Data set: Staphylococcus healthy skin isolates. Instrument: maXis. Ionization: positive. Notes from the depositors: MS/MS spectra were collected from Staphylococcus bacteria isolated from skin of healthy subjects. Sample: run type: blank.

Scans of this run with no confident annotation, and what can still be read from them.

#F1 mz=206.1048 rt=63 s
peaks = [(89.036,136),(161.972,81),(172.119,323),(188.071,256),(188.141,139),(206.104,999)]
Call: Tentative composition C9H20NS2+. A better scan would help confirm this.

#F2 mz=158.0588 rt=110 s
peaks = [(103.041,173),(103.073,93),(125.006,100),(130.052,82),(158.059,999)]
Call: Tentative composition C8H9NNaO+. This ion alone may not settle the call.

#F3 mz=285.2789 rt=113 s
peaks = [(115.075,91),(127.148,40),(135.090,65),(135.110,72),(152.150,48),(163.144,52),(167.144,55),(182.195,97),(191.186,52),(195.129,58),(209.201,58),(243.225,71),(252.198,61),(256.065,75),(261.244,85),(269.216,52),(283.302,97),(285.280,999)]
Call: Tentative composition C18H37O2+. A better scan would help confirm this.

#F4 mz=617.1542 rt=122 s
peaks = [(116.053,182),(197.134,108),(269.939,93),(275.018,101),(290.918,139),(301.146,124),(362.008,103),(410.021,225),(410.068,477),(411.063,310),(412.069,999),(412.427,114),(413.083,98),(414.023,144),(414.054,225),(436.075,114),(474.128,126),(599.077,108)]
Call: No annotation.

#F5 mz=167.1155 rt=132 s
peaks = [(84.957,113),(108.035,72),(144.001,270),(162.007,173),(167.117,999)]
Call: Tentative composition C9H15N2O+. A better scan would help confirm this.

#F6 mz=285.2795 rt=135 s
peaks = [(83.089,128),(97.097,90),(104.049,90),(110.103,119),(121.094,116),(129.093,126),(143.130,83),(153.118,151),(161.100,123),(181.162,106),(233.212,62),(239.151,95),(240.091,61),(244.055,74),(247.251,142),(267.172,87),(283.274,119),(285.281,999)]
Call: Tentative composition C18H37O2+. A better scan would help confirm this.

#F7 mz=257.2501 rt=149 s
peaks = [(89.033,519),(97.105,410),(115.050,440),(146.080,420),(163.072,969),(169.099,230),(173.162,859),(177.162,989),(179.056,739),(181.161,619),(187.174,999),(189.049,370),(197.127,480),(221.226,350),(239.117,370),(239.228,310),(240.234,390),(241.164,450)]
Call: Tentative composition C16H33O2+. A better scan would help confirm this. Much of the strong signal is not assigned to this ion.

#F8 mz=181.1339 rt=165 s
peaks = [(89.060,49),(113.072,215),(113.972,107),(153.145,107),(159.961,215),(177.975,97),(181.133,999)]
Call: Losses from the precursor: C5H8 to 113.072. Fragments with one fitting formula: 113.072 C5H9N2O+.

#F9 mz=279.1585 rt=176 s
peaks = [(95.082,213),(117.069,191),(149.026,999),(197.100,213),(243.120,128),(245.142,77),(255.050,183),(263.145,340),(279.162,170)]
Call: Ion C16H23O4+, likely [M+H]+ of C16H22O4; structure open. Much of the strong signal is not assigned to this ion.

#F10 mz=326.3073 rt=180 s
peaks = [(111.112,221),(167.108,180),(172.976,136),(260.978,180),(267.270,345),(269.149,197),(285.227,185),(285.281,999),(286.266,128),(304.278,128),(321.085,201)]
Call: Tentative composition C20H40NO2+. Estimated probability 0.66.
Assigned peaks: 167.108 C10H15O2+ (C10H25N lost); 267.270 C18H35O+ (C2H5NO lost); 285.281 C18H37O2+ (C2H3N lost)

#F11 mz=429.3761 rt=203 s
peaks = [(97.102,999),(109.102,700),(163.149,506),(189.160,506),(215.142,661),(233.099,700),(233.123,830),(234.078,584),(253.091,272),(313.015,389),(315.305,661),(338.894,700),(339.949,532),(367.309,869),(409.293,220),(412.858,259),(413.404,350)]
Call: Fragments with one fitting formula: 163.149 C12H19+, 109.102 C8H13+, 97.102 C7H13+.

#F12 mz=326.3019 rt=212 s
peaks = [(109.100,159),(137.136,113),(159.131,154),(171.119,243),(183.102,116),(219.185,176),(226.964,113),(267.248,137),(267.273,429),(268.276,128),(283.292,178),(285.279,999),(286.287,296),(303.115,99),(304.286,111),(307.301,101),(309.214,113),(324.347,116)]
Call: Tentative composition C20H40NO2+. Much of the strong signal is not assigned to this ion.

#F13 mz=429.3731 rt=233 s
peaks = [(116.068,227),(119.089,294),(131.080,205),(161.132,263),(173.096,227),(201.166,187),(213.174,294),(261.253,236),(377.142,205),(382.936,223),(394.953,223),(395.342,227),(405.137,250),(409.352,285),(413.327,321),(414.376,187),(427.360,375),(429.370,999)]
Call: Fragments with one fitting formula: 131.080 C5H11N2O2+.

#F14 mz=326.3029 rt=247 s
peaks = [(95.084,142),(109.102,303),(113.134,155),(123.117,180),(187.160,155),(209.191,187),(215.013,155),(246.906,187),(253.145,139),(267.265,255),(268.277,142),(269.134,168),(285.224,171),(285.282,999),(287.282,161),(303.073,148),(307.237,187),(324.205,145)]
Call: Tentative composition C20H40NO2+. Much of the strong signal is not assigned to this ion.

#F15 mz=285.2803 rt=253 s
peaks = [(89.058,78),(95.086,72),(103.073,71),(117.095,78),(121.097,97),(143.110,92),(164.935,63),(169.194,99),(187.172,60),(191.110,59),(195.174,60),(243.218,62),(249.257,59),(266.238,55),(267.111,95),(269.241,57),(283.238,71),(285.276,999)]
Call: Fragments with one fitting formula: 169.194 C12H25+, 89.058 C4H9O2+. Commonly read as 89.058 (polyethylene glycol unit), though other structures fit.
